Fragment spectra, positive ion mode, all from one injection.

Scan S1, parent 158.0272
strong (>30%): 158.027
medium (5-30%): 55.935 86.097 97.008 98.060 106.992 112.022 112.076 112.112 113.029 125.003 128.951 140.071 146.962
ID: Tentative composition C6H8NO2S+. The call may need more than this one scan. RT 0.6 min.

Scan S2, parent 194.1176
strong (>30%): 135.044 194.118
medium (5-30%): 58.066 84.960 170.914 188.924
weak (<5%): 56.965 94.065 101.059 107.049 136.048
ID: [M]+ of C11H16NO2; best candidate, uncertain: (4-carboxyphenyl)methyl-trimethylazanium, C[N+](C)(C)Cc1ccc(C(=O)O)cc1. RT 0.6 min.
Assigned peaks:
  194.118 C11H16NO2+ precursor
  135.044 C8H7O2+ loss of C3H9N
  107.049 C7H7O+ loss of C4H9NO
  94.065 C6H8N+ loss of C5H8O2
  58.066 C3H8N+ loss of C8H8O2
Ranked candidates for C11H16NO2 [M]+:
  (4-carboxyphenyl)methyl-trimethylazanium, C[N+](C)(C)Cc1ccc(C(=O)O)cc1, p=0.66
  (3-carboxyphenyl)methyl-trimethylazanium, C[N+](C)(C)Cc1cccc(C(=O)O)c1, p=0.03
  something else, p=0.31

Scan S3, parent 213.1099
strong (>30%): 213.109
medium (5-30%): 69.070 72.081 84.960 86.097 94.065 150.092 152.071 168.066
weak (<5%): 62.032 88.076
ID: By mass alone: 168.066 C8H10NO3+, 152.071 C8H10NO2+, 94.065 C6H8N+, 88.076 C4H10NO+, 72.081 C4H10N+, 69.070 C5H9+. RT 0.6 min.

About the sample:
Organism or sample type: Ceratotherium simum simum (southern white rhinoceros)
Mass spectrometer: Q Exactive
Sample metadata: setting: zoo; method: C18 reverse phase, positive ESI, Q Exactive; health: healthy; extract: methanol-water (1:1); sex: female; latitude and longitude as deposited: 32.88 N, 117.23 W; material: feces
Dataset: SD Zoo - Rhino fecal samples 2019
